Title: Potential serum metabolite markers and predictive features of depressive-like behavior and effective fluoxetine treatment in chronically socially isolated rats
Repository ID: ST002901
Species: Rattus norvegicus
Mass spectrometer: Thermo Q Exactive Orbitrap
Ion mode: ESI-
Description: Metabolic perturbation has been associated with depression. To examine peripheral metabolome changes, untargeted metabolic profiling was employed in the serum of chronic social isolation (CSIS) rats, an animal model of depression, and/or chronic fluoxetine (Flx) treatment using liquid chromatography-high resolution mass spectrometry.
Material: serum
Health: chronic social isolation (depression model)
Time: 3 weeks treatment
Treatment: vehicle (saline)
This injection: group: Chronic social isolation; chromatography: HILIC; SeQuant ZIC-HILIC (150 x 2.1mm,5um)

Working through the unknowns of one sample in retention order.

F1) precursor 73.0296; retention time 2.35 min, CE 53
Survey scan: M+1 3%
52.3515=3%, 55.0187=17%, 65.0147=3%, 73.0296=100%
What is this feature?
Tentative composition C3H5O2-. This scan alone may not settle the call.
Peaks:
55.0187 C3H3O-
73.0296 C3H5O2- precursor
Ranked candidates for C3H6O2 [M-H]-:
0.30 propionate, CCC(=O)O
0.06 Hydroxyacetone, CC(=O)CO
0.03 Lactaldehyde, CC(O)C=O
0.61 none of these

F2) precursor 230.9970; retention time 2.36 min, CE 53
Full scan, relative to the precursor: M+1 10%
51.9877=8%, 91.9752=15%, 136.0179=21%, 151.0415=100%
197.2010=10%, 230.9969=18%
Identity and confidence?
Likely formula C8H8O6S ([M-H]-, ion C8H7O6S-). This scan alone may not settle the call.
Peaks:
136.0179 C7H4O3-•
151.0415 C8H7O3-
230.9969 C8H7O6S- precursor

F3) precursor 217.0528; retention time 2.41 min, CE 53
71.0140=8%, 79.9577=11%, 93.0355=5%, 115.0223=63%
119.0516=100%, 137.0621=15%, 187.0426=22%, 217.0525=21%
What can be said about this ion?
Formula: undetermined. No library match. The spectrum may be mixed.

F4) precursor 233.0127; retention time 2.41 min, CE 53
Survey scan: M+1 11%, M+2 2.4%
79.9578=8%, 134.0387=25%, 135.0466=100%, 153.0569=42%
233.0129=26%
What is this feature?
Likely formula C8H10O6S ([M-H]-, ion C8H9O6S-).

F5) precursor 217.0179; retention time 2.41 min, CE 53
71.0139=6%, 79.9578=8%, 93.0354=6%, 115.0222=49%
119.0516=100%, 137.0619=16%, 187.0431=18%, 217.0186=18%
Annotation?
Likely formula C8H10O5S ([M-H]-, ion C8H9O5S-). The spectrum may be mixed.

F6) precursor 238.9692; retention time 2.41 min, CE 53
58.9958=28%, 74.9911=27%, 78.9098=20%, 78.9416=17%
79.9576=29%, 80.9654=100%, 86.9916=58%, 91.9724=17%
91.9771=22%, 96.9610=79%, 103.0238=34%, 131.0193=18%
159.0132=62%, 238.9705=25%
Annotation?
Likely formula C6H8O6S2 ([M-H]-, ion C6H7O6S2-). This scan alone may not settle the call.
Peaks:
58.9958 C2H3S-
74.9911 C2H3OS-
80.9654 HO3S-
86.9916 C3H3OS-
96.9610 HO4S-
159.0132 C6H7O3S-
238.9705 C6H7O6S2- precursor

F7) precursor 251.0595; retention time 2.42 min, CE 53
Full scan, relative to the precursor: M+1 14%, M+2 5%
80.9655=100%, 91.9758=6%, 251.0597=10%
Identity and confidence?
Likely formula C9H16O6S ([M-H]-, ion C9H15O6S-). This scan alone may not settle the call.
Peaks:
80.9655 HO3S-
251.0597 C9H15O6S- precursor

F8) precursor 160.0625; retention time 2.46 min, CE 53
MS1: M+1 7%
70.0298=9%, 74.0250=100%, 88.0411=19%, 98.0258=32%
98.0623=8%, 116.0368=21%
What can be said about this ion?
Formula: undetermined. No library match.

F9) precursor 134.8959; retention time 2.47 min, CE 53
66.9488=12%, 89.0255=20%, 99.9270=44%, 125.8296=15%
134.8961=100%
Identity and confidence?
Reads as inorganic or metal-containing ion. The spectrum may be mixed.

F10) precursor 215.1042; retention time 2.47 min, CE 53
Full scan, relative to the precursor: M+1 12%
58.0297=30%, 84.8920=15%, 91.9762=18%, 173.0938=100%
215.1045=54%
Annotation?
Likely formula C9H16N2O4 ([M-H]-, ion C9H15N2O4-).
Peaks:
58.0297 C2H4NO-
173.0938 C7H13N2O3-
215.1045 C9H15N2O4- precursor
Ranked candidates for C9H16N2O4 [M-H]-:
0.14 2,5-Bis(acetylamino)pentanoic acid, CC(=O)NCCCC(NC(C)=O)C(=O)O
0.86 none of these

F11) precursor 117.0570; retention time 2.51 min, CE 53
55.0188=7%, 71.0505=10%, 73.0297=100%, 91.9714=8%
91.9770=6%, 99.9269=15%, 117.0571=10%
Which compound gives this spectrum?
Formula: undetermined. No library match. The spectrum may be mixed.

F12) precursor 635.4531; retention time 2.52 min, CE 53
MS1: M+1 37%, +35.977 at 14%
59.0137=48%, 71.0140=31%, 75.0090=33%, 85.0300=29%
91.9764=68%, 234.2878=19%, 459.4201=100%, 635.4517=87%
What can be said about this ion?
Likely formula C37H64O8 ([M-H]-, ion C37H63O8-).
Peaks:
59.0137 C2H3O2-
71.0140 C3H3O2-
75.0090 C2H3O3-
85.0300 C4H5O2-
635.4517 C37H63O8- precursor
Ranked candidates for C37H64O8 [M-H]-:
0.22 CCCCCCCCCCCCCCCCCCCCCCCCCc1cc(O)cc(OC2OC(C(=O)O)C(O)C(O)C2O)c1 (in silico)
0.78 none of these

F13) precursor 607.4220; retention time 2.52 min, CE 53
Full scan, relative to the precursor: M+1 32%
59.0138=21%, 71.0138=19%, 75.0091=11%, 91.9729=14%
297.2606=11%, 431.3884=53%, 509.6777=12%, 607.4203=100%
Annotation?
Tentative composition C35H59O8-. This scan alone may not settle the call.

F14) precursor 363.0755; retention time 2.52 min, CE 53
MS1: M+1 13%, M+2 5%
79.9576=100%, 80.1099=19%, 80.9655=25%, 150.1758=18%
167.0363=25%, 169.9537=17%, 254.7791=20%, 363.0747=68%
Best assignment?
Reads as inorganic or metal-containing ion.

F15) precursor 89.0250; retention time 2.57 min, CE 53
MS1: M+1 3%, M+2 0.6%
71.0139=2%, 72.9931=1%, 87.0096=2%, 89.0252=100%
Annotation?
Likely formula C3H6O3 ([M-H]-, ion C3H5O3-).
Peaks:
71.0139 C3H3O2-
72.9931 C2HO3-
89.0252 C3H5O3- precursor
Ranked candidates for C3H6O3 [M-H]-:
0.12 Lactic acid, CC(O)C(=O)O
0.08 1,1-dihydroxypropan-2-one, CC(=O)C(O)O
0.06 Dihydroxyacetone, O=C(CO)CO
0.05 prop-2-ene-1,1,2-triol, C=C(O)C(O)O
0.04 3,3-dihydroxypropanal, O=CCC(O)O
0.65 none of these

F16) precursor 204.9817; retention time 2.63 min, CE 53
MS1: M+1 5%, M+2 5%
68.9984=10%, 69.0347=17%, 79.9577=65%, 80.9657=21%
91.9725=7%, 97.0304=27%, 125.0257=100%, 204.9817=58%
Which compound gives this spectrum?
Tentative composition C6H5O6S-.
Peaks:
68.9984 C3HO2-
69.0347 C4H5O-
80.9657 HO3S-
97.0304 C5H5O2-
125.0257 C6H5O3-
204.9817 C6H5O6S- precursor
Ranked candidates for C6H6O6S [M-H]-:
0.30 3-Hydroxy-2-methyl-4-pyrone sulfate, Cc1occc(=O)c1OS(=O)(=O)O
0.70 none of these

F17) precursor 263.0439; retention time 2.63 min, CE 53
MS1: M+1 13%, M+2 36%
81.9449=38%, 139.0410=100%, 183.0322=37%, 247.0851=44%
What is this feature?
Tentative composition C9H12ClN2O5-. Another ion of the same compound would help confirm this.

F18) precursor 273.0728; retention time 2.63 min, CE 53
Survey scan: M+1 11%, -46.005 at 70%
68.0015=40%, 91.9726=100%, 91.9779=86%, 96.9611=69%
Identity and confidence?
Composition C10H13N2O7-; not identified further. Another ion of the same compound would help confirm this. Much of the strong signal is not assigned to this ion.

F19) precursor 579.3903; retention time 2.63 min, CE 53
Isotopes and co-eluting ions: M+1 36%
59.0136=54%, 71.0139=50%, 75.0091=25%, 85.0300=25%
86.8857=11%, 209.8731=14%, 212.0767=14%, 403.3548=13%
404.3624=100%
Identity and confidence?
Tentative composition C33H55O8-.
Peaks:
59.0136 C2H3O2-
71.0139 C3H3O2-
75.0091 C2H3O3-
85.0300 C4H5O2-
Ranked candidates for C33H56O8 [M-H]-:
0.13 CCCCCCCCCCCCCCCCCCCCCc1cc(O)cc(OC2OC(C(=O)O)C(O)C(O)C2O)c1 (in silico)
0.87 none of these

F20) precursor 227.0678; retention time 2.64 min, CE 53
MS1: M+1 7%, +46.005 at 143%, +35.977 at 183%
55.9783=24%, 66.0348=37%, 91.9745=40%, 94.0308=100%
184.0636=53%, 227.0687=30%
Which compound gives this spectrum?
Likely formula C9H12N2O5 ([M-H]-, ion C9H11N2O5-). This scan alone may not settle the call.
Peaks:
66.0348 C4H4N-
94.0308 C5H4NO-
227.0687 C9H11N2O5- precursor
Ranked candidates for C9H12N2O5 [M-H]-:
0.11 deoxyuridine, O=c1ccn(C2CC(O)C(CO)O2)c(=O)[nH]1
0.03 O=c1ccn(C2COC(CO)C2O)c(=O)[nH]1
0.86 none of these

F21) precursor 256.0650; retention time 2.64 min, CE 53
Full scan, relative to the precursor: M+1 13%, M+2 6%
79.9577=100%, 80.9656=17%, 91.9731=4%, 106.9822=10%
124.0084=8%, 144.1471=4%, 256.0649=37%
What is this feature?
Reads as calcium adduct ion (CaC13H14NO2-).

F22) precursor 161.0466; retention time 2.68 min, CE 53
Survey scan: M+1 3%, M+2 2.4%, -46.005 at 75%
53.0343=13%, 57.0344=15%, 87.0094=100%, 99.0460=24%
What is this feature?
Tentative composition C6H9O5-.
Peaks:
57.0344 C3H5O-
87.0094 C3H3O3-
99.0460 C5H7O2-

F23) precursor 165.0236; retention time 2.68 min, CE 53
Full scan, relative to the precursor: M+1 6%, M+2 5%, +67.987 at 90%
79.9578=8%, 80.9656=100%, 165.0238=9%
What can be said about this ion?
Reads as inorganic or metal-containing ion.

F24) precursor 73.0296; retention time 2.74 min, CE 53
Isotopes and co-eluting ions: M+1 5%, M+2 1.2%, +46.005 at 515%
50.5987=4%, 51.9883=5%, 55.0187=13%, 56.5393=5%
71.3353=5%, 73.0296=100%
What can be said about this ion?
Tentative composition C3H5O2-. This scan alone may not settle the call.

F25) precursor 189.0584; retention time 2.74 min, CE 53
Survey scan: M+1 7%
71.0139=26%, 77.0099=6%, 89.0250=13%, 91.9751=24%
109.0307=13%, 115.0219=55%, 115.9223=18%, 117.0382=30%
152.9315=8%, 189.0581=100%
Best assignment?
Formula: undetermined. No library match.

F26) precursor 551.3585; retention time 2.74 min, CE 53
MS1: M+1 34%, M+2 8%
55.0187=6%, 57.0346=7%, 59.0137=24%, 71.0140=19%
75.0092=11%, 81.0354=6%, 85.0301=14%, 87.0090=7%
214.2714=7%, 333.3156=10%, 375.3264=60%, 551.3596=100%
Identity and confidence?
Composition C31H51O8-; not identified further.
Peaks:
55.0187 C3H3O-
57.0346 C3H5O-
59.0137 C2H3O2-
71.0140 C3H3O2-
75.0092 C2H3O3-
81.0354 C5H5O-
85.0301 C4H5O2-
87.0090 C3H3O3-
551.3596 C31H51O8- precursor

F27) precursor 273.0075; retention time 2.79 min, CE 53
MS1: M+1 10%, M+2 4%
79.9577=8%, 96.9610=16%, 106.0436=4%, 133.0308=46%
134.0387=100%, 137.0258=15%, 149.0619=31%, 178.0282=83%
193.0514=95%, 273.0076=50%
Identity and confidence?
[M-H]- of C10H10O7S; best candidate, uncertain: ferulic acid 4-sulfate, COc1cc(C=CC(=O)O)ccc1OS(=O)(=O)O. Likely class: Cinnamic acids and derivatives.
Peaks:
96.9610 HO4S-
133.0308 C8H5O2-
134.0387 C8H6O2-•
137.0258 C7H5O3-
149.0619 C9H9O2-
178.0282 C9H6O4-•
193.0514 C10H9O4-
273.0076 C10H9O7S- precursor
Ranked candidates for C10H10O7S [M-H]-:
0.56 ferulic acid 4-sulfate, COc1cc(C=CC(=O)O)ccc1OS(=O)(=O)O
0.09 Isoferulic acid 3-sulfate, COc1ccc(C=CC(=O)O)cc1OS(=O)(=O)O
0.35 none of these

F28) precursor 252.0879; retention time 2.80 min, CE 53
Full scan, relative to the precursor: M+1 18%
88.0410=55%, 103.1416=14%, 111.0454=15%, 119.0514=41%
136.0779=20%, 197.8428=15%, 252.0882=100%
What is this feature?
Tentatively N-Lactoyl-tyrosine (N-Lac-Tyr), CC(O)C(=O)NC(Cc1ccc(O)cc1)C(=O)O or a related isomer (C12H15NO5, [M-H]-).
Peaks:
88.0410 C3H6NO2-
111.0454 C6H7O2-
119.0514 C8H7O-
136.0779 C8H10NO-
252.0882 C12H14NO5- precursor
Ranked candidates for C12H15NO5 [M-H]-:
0.06 COCC(=O)NC(Cc1ccc(O)cc1)C(=O)O
0.05 N-Lactoyl-tyrosine (N-Lac-Tyr), CC(O)C(=O)NC(Cc1ccc(O)cc1)C(=O)O
0.89 none of these

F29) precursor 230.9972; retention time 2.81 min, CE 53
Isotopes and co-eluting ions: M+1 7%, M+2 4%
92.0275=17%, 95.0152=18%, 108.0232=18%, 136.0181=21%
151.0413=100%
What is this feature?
Likely formula C8H8O6S ([M-H]-, ion C8H7O6S-). This scan alone may not settle the call.
Peaks:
92.0275 C6H4O-•
151.0413 C8H7O3-
